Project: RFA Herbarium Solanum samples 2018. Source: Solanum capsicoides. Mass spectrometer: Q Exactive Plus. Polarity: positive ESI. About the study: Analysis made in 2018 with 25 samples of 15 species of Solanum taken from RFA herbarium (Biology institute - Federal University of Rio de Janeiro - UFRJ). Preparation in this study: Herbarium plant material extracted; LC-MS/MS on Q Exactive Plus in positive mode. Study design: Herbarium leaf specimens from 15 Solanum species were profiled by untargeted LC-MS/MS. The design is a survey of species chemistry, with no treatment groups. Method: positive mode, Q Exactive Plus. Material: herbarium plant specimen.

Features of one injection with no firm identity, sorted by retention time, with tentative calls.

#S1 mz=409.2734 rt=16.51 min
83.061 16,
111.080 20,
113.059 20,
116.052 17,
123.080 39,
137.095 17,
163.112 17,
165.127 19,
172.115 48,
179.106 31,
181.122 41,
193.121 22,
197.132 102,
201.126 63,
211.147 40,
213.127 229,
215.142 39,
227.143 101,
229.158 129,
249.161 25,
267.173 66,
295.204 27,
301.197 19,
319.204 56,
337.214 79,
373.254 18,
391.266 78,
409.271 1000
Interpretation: Ranked ion formulas (unconfirmed): C27H37O3+ 0.95. If C27H37O3+: peaks explained: 267.173 C19H23O+, 229.158 C16H21O+, 227.143 C16H19O+, 215.142 C15H19O+, 213.127 C15H17O+, 197.132 C15H17+, 181.122 C11H17O2+, 179.106 C11H15O2+, 165.127 C11H17O+, 163.112 C11H15O+, 137.095 C9H13O+, 123.080 C8H11O+, 113.059 C6H9O2+, 111.080 C7H11O+. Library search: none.

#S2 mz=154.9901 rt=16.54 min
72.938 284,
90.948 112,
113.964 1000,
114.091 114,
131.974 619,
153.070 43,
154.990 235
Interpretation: Likely inorganic or metal-containing ion. Confidence 0.80.

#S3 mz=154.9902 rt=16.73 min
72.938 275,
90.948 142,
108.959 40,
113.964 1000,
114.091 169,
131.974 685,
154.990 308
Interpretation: Likely inorganic or metal-containing ion. Confidence 0.80.
